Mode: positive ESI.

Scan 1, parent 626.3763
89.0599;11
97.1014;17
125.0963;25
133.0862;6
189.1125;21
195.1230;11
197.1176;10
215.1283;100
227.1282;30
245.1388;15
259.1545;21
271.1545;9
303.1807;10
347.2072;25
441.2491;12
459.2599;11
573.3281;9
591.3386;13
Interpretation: C29H56NO13+; most likely C29H52O13 as [M+NH4]+. No structure assigned. Class: Carboxylic acids and derivatives. A better scan would help confirm this. Eluted at 495 s.
Assigned peaks: 89.0599: C4H9O2+ | 97.1014: C7H13+ | 125.0963: C8H13O+ | 189.1125: C9H17O4+ | 195.1230: C8H19O5+ | 197.1176: C11H17O3+ | 215.1283: C11H19O4+ | 227.1282: C12H19O4+ | 245.1388: C12H21O5+ | 259.1545: C13H23O5+ | 271.1545: C14H23O5+ | 303.1807: C15H27O6+ | 347.2072: C17H31O7+ | 573.3281: C29H49O11+ | 591.3386: C29H51O12+
Possible structures for C29H52O13 [M+NH4]+ (probability): O=C(O)CCCCCCCC(=O)OCCOCCOCCOCCOCCOCCOC(=O)CCCCCCC(=O)O (in silico) (0.17) | not listed (0.83)

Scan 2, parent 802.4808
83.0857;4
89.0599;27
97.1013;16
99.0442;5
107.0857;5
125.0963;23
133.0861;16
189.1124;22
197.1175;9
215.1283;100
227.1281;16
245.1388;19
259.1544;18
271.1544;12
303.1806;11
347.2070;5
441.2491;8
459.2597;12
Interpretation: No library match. Formula: undetermined. By mass alone: 125.0963 C8H13O+, 107.0857 C8H11+, 97.1013 C7H13+, 89.0599 C4H9O2+. Possible markers: 89.0599 (polyethylene glycol unit). Eluted at 496 s.

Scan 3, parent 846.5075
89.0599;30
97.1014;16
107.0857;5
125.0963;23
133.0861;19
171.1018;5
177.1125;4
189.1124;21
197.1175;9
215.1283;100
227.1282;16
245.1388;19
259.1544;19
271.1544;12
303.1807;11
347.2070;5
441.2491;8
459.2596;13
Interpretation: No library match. Formula: undetermined. By mass alone: 125.0963 C8H13O+, 107.0857 C8H11+, 97.1014 C7H13+, 89.0599 C4H9O2+. Possible markers: 89.0599 (polyethylene glycol unit). Eluted at 497 s.

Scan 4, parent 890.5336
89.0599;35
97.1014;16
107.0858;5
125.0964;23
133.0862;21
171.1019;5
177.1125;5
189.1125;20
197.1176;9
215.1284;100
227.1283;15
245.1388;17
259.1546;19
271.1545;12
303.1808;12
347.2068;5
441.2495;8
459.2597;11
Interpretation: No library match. Formula: undetermined. By mass alone: 125.0964 C8H13O+, 107.0858 C8H11+, 97.1014 C7H13+, 89.0599 C4H9O2+. Possible markers: 89.0599 (polyethylene glycol unit). Eluted at 499 s.

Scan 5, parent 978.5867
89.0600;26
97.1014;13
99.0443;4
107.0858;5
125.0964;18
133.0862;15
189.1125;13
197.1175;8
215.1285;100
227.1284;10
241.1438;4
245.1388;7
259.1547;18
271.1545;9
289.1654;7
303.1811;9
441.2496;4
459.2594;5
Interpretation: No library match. Formula: undetermined. By mass alone: 125.0964 C8H13O+, 97.1014 C7H13+, 89.0600 C4H9O2+. Possible markers: 89.0600 (polyethylene glycol unit). Eluted at 502 s.

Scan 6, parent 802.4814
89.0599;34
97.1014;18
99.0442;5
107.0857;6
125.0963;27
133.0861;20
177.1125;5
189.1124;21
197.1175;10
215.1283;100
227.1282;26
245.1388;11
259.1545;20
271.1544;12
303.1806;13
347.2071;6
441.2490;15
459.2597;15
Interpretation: C37H72NO17+; most likely C37H68O17 as [M+NH4]+. No structure assigned. A better scan would help confirm this. Eluted at 503 s.
Assigned peaks: 89.0599: C4H9O2+ | 97.1014: C7H13+ | 99.0442: C5H7O2+ | 107.0857: C8H11+ | 125.0963: C8H13O+ | 189.1124: C9H17O4+ | 197.1175: C11H17O3+ | 215.1283: C11H19O4+ | 227.1282: C12H19O4+ | 245.1388: C12H21O5+ | 259.1545: C13H23O5+ | 271.1544: C14H23O5+ | 303.1806: C15H27O6+ | 347.2071: C17H31O7+ | 441.2490: C23H37O8+
Possible structures for C37H68O17 [M+NH4]+ (probability): O=C(O)CCCCCCCC(=O)OCCOCCOCCOCCOCCOCCOCCOCCOCCOCCOC(=O)CCCCCCC(=O)O (in silico) (0.14) | not listed (0.86)

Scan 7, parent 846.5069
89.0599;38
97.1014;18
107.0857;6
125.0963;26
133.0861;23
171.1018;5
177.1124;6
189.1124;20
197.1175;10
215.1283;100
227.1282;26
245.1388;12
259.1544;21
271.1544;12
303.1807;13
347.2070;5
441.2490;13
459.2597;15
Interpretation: C39H76NO18+; most likely C39H72O18 as [M+NH4]+. No structure assigned. A better scan would help confirm this. Eluted at 504 s.
Assigned peaks: 89.0599: C4H9O2+ | 97.1014: C7H13+ | 107.0857: C8H11+ | 125.0963: C8H13O+ | 171.1018: C9H15O3+ | 189.1124: C9H17O4+ | 197.1175: C11H17O3+ | 215.1283: C11H19O4+ | 227.1282: C12H19O4+ | 245.1388: C12H21O5+ | 259.1544: C13H23O5+ | 271.1544: C14H23O5+ | 303.1807: C15H27O6+ | 347.2070: C17H31O7+ | 441.2490: C23H37O8+ | 459.2597: C23H39O9+
Possible structures for C39H72O18 [M+NH4]+ (probability): O=C(O)CCCCCCCC(=O)OCCOCCOCCOCCOCCOCCOCCOCCOCCOCCOCCOC(=O)CCCCCCC(=O)O (in silico) (0.16) | not listed (0.84)

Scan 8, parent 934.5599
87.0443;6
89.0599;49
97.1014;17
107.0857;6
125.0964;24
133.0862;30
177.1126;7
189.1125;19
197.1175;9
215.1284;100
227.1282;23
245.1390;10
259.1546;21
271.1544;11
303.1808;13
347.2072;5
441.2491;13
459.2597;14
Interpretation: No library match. Formula: undetermined. By mass alone: 125.0964 C8H13O+, 107.0857 C8H11+, 97.1014 C7H13+, 89.0599 C4H9O2+, 87.0443 C4H7O2+. Possible markers: 89.0599 (polyethylene glycol unit). Eluted at 507 s.

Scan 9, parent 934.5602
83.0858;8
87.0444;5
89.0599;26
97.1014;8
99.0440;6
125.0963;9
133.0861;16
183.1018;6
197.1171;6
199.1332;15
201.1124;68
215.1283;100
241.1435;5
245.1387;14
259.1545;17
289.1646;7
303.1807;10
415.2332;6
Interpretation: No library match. Formula: undetermined. By mass alone: 125.0963 C8H13O+, 99.0440 C5H7O2+, 97.1014 C7H13+, 89.0599 C4H9O2+, 83.0858 C6H11+. Possible markers: 89.0599 (polyethylene glycol unit). Eluted at 513 s.

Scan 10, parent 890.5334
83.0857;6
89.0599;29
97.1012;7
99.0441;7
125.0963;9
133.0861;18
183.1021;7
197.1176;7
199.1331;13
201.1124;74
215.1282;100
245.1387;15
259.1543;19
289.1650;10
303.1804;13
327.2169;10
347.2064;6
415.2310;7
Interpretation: Tentative composition C41H80NO19+. Eluted at 513 s.
Assigned peaks: 83.0857: C6H11+ | 89.0599: C4H9O2+ | 97.1012: C7H13+ | 99.0441: C5H7O2+ | 125.0963: C8H13O+ | 183.1021: C10H15O3+ | 197.1176: C11H17O3+ | 199.1331: C11H19O3+ | 201.1124: C10H17O4+ | 215.1282: C11H19O4+ | 245.1387: C12H21O5+ | 259.1543: C13H23O5+ | 289.1650: C14H25O6+ | 303.1804: C15H27O6+ | 327.2169: C18H31O5+ | 347.2064: C17H31O7+
Possible structures for C41H76O19 [M+NH4]+ (probability): O=C(O)CCCCCCCC(=O)OCCOCCOCCOCCOCCOCCOCCOCCOCCOCCOCCOCCOC(=O)CCCCCCC(=O)O (in silico) (0.13) | not listed (0.87)

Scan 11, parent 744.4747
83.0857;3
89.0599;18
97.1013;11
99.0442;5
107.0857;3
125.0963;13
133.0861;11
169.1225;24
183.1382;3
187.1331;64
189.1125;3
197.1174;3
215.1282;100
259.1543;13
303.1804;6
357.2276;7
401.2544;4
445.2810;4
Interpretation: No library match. Formula candidates: C35H70NO15+, score 0.86. If right, neutral C35H66O15, [M+NH4]+. Assuming C35H70NO15+: fragment formulas: 357.2276 C19H33O6+, 303.1804 C15H27O6+, 259.1543 C13H23O5+, 215.1282 C11H19O4+, 187.1331 C10H19O3+, 169.1225 C10H17O2+, 125.0963 C8H13O+, 99.0442 C5H7O2+, 97.1013 C7H13+, 89.0599 C4H9O2+. Eluted at 513 s.

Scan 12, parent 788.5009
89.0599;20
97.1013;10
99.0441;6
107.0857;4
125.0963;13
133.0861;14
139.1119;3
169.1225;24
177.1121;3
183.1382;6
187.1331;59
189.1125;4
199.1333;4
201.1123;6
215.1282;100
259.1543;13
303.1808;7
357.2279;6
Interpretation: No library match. Formula: undetermined. By mass alone: 169.1225 C10H17O2+, 125.0963 C8H13O+, 99.0441 C5H7O2+, 97.1013 C7H13+, 89.0599 C4H9O2+. Possible markers: 89.0599 (polyethylene glycol unit). Eluted at 515 s.

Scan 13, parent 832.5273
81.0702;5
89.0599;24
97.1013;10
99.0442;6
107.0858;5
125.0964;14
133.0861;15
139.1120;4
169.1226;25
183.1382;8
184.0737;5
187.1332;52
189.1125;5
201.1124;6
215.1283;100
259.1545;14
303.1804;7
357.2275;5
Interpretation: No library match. Formula: undetermined. By mass alone: 169.1226 C10H17O2+, 125.0964 C8H13O+, 99.0442 C5H7O2+, 97.1013 C7H13+, 89.0599 C4H9O2+. Possible markers: 89.0599 (polyethylene glycol unit). Eluted at 515 s.

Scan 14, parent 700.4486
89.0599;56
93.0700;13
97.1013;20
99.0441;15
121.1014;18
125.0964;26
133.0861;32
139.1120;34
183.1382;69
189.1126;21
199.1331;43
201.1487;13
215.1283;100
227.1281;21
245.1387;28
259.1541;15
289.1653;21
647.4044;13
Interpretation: Tentative composition C33H66NO14+. Eluted at 519 s.
Assigned peaks: 89.0599: C4H9O2+ | 93.0700: C7H9+ | 97.1013: C7H13+ | 99.0441: C5H7O2+ | 121.1014: C9H13+ | 125.0964: C8H13O+ | 139.1120: C9H15O+ | 183.1382: C11H19O2+ | 189.1126: C9H17O4+ | 199.1331: C11H19O3+ | 201.1487: C11H21O3+ | 215.1283: C11H19O4+ | 227.1281: C12H19O4+ | 245.1387: C12H21O5+ | 259.1541: C13H23O5+ | 289.1653: C14H25O6+

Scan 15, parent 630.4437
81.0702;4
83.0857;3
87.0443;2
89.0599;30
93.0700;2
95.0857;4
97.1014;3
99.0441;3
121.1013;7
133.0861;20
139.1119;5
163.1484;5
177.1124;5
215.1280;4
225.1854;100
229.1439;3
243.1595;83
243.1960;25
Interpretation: C30H64NO12+; most likely C30H60O12 as [M+NH4]+. No structure assigned. A better scan would help confirm this. Eluted at 519 s.
Assigned peaks: 81.0702: C6H9+ | 89.0599: C4H9O2+ | 121.1013: C9H13+ | 139.1119: C9H15O+ | 163.1484: C12H19+ | 215.1280: C11H19O4+ | 225.1854: C14H25O2+ | 243.1595: C13H23O4+ | 243.1960: C14H27O3+

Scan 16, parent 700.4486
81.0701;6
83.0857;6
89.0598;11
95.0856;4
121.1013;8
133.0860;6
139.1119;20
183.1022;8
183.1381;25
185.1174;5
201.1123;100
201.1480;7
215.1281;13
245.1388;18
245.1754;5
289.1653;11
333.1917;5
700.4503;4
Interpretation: Tentative composition C33H66NO14+. Eluted at 525 s.
Assigned peaks: 81.0701: C6H9+ | 83.0857: C6H11+ | 89.0598: C4H9O2+ | 95.0856: C7H11+ | 121.1013: C9H13+ | 139.1119: C9H15O+ | 183.1022: C10H15O3+ | 183.1381: C11H19O2+ | 185.1174: C10H17O3+ | 201.1123: C10H17O4+ | 201.1480: C11H21O3+ | 215.1281: C11H19O4+ | 245.1388: C12H21O5+ | 245.1754: C13H25O4+ | 289.1653: C14H25O6+ | 333.1917: C16H29O7+ | 700.4503: C33H66NO14+ precursor

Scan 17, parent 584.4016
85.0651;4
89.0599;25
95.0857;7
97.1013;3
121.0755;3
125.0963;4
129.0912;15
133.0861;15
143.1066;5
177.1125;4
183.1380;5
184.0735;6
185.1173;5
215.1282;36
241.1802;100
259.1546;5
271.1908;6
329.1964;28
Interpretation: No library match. Formula candidates: C28H58NO11+, score 0.60. If right, neutral C28H54O11, [M+NH4]+. Assuming C28H58NO11+: fragment formulas: 271.1908 C15H27O4+, 259.1546 C13H23O5+, 241.1802 C14H25O3+, 215.1282 C11H19O4+, 185.1173 C10H17O3+, 183.1380 C11H19O2+, 143.1066 C8H15O2+, 129.0912 C7H13O2+, 95.0857 C7H11+, 89.0599 C4H9O2+. Eluted at 544 s.

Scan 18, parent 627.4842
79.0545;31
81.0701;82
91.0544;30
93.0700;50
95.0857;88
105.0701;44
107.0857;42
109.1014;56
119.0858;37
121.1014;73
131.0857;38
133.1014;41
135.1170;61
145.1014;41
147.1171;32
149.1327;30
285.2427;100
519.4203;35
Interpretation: Tentative composition C36H67O8+. Eluted at 566 s.
Assigned peaks: 79.0545: C6H7+ | 81.0701: C6H9+ | 91.0544: C7H7+ | 93.0700: C7H9+ | 95.0857: C7H11+ | 105.0701: C8H9+ | 107.0857: C8H11+ | 109.1014: C8H13+ | 119.0858: C9H11+ | 121.1014: C9H13+ | 131.0857: C10H11+ | 135.1170: C10H15+ | 145.1014: C11H13+ | 147.1171: C11H15+ | 149.1327: C11H17+ | 285.2427: C17H33O3+

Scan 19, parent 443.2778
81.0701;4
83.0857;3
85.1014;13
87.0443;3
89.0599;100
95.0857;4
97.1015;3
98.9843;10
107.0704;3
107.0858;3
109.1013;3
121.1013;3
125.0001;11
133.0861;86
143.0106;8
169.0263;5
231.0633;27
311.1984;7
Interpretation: [M+H]+ of C20H43O8P; a weak lead is CCCCCCCCCCCCOCCOCCOCCOCCOP(=O)(O)O or something close to it. Class: Organic phosphoric acids and derivatives. Eluted at 572 s.
Assigned peaks: 81.0701: C6H9+ | 85.1014: C6H13+ | 89.0599: C4H9O2+ | 98.9843: H4O4P+ | 125.0001: C2H6O4P+ | 143.0106: C2H8O5P+ | 169.0263: C4H10O5P+ | 231.0633: C6H16O7P+ | 311.1984: C14H32O5P+
Possible structures for C20H43O8P [M+H]+ (probability): CCCCCCCCCCCCOCCOCCOCCOCCOP(=O)(O)O (0.57) | not listed (0.43)

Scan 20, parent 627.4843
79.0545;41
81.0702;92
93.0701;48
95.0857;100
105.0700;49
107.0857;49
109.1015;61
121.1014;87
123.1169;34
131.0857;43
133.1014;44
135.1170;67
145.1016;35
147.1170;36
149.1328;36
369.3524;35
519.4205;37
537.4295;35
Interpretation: C36H67O8+; most likely C36H66O8 as [M+H]+. No structure assigned. Eluted at 573 s.
Assigned peaks: 79.0545: C6H7+ | 81.0702: C6H9+ | 93.0701: C7H9+ | 95.0857: C7H11+ | 105.0700: C8H9+ | 107.0857: C8H11+ | 109.1015: C8H13+ | 121.1014: C9H13+ | 123.1169: C9H15+ | 131.0857: C10H11+ | 135.1170: C10H15+ | 145.1016: C11H13+ | 147.1170: C11H15+ | 149.1328: C11H17+

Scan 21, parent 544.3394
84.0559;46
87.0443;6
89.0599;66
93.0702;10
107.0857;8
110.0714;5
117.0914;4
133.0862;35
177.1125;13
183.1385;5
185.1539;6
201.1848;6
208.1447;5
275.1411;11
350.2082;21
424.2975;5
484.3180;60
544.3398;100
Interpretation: Tentative composition C30H46N3O6+. The call may need more than this one scan. Eluted at 577 s.
Assigned peaks: 84.0559: C3H6N3+ | 87.0443: C4H7O2+ | 93.0702: C7H9+ | 107.0857: C8H11+ | 110.0714: C5H8N3+ | 117.0914: C6H13O2+ | 183.1385: C11H19O2+ | 185.1539: C11H21O2+ | 201.1848: C12H25O2+ | 208.1447: C11H18N3O+ | 350.2082: C18H28N3O4+ | 424.2975: C26H38N3O2+ | 484.3180: C28H42N3O4+ | 544.3398: C30H46N3O6+ precursor

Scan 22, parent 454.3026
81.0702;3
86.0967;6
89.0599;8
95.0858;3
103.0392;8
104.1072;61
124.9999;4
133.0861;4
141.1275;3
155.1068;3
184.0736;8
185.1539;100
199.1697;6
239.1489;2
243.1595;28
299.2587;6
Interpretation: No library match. Formula candidates: C21H44NO9+, score 0.60. Assuming C21H44NO9+: fragment formulas: 299.2587 C18H35O3+, 243.1595 C13H23O4+, 199.1697 C12H23O2+, 185.1539 C11H21O2+, 103.0392 C4H7O3+, 89.0599 C4H9O2+. Eluted at 591 s.

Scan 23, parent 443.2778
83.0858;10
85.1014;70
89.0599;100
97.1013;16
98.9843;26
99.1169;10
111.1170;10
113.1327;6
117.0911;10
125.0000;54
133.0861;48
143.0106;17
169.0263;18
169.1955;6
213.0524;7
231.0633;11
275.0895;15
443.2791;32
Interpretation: [M+H]+ of C20H43O8P; a weak lead is CCCCCCCCCCCCOCCOCCOCCOCCOP(=O)(O)O or something close to it. Class: Organic phosphoric acids and derivatives. Eluted at 593 s.
Assigned peaks: 83.0858: C6H11+ | 85.1014: C6H13+ | 89.0599: C4H9O2+ | 97.1013: C7H13+ | 98.9843: H4O4P+ | 99.1169: C7H15+ | 111.1170: C8H15+ | 113.1327: C8H17+ | 117.0911: C6H13O2+ | 125.0000: C2H6O4P+ | 143.0106: C2H8O5P+ | 169.0263: C4H10O5P+ | 169.1955: C12H25+ | 213.0524: C6H14O6P+ | 231.0633: C6H16O7P+ | 275.0895: C8H20O8P+ | 443.2791: C20H44O8P+ precursor
Possible structures for C20H43O8P [M+H]+ (probability): CCCCCCCCCCCCOCCOCCOCCOCCOP(=O)(O)O (0.61) | not listed (0.39)

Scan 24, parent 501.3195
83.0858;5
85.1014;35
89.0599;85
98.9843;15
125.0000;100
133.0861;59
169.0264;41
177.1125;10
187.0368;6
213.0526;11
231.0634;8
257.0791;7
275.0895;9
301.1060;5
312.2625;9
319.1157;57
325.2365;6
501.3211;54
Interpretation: [M+H]+ of C23H49O9P; a weak lead is CCCCCCCCCCCCCOCCOCCOCCOCCOCCOP(=O)(O)O or something close to it. Class: Organic phosphoric acids and derivatives. Eluted at 607 s.
Assigned peaks: 83.0858: C6H11+ | 85.1014: C6H13+ | 89.0599: C4H9O2+ | 98.9843: H4O4P+ | 125.0000: C2H6O4P+ | 169.0264: C4H10O5P+ | 187.0368: C4H12O6P+ | 213.0526: C6H14O6P+ | 231.0634: C6H16O7P+ | 257.0791: C8H18O7P+ | 275.0895: C8H20O8P+ | 301.1060: C10H22O8P+ | 319.1157: C10H24O9P+ | 501.3211: C23H50O9P+ precursor
Possible structures for C23H49O9P [M+H]+ (probability): CCCCCCCCCCCCCOCCOCCOCCOCCOCCOP(=O)(O)O (0.21) | not listed (0.79)

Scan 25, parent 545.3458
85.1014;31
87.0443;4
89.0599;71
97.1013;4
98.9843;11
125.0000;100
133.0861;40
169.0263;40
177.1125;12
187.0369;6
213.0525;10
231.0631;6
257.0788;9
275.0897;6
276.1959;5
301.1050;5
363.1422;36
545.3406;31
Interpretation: [M+H]+ of C25H53O10P; a weak lead is CCCCCCCCCCCCCOCCOCCOCCOCCOCCOCCOP(=O)(O)O or something close to it. Class: Organic phosphoric acids and derivatives. Eluted at 608 s.
Assigned peaks: 85.1014: C6H13+ | 87.0443: C4H7O2+ | 89.0599: C4H9O2+ | 97.1013: C7H13+ | 98.9843: H4O4P+ | 125.0000: C2H6O4P+ | 169.0263: C4H10O5P+ | 187.0369: C4H12O6P+ | 213.0525: C6H14O6P+ | 231.0631: C6H16O7P+ | 257.0788: C8H18O7P+ | 275.0897: C8H20O8P+ | 301.1050: C10H22O8P+ | 363.1422: C12H28O10P+ | 545.3406: C25H54O10P+ precursor
Possible structures for C25H53O10P [M+H]+ (probability): CCCCCCCCCCCCCOCCOCCOCCOCCOCCOCCOP(=O)(O)O (0.18) | CC(C)CCCCCCCCCCOCCOCCOCCOCCOCCOCCOP(=O)(O)O (0.08) | not listed (0.74)

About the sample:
Source given for the study: environmental samples
MS platform: Q Exactive
Material: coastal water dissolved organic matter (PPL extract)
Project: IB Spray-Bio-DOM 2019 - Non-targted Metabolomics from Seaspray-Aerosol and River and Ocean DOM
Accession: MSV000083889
